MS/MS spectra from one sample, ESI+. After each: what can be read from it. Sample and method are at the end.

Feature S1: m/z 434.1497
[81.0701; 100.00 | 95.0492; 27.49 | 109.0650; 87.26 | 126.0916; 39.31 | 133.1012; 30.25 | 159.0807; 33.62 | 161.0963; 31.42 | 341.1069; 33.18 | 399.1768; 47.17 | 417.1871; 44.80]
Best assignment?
Low-mass fragments fit 133.1012 C10H13+, 126.0916 C7H12NO+, 109.0650 C7H9O+, 95.0492 C6H7O+, 81.0701 C6H9+. Retention time: 7.4 min.

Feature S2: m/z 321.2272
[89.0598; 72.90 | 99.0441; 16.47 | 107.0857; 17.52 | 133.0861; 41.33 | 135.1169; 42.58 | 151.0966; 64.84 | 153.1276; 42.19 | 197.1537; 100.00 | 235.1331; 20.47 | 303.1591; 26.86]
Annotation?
Likely formula C16H32O6 ([M+H]+, ion C16H33O6+). Estimated probability 0.98. Retention time: 7.4 min.
Peaks:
153.1276 = C10H17O+
151.0966 = C6H15O4+
135.1169 = C10H15+
133.0861 = C6H13O3+
107.0857 = C8H11+
99.0441 = C5H7O2+
89.0598 = C4H9O2+

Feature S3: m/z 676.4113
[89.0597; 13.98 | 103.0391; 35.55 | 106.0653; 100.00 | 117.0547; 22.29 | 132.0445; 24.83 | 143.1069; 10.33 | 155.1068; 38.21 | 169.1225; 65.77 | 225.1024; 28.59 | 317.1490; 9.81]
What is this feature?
The ion is C30H62NO15+. Likely class: Carboxylic acids and derivatives. This scan alone may not settle the call. Estimated probability 0.93. Retention time: 7.5 min.
Peaks:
169.1225 = C10H17O2+
155.1068 = C9H15O2+
143.1069 = C8H15O2+
117.0547 = C5H9O3+
103.0391 = C4H7O3+
89.0597 = C4H9O2+

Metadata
Source given for the study: Ocean Environmental Samples
Acquired on: Q Exactive
Sample: method: Q Exactive
Project: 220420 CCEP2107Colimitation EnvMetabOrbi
Tags: Ocean
Accession: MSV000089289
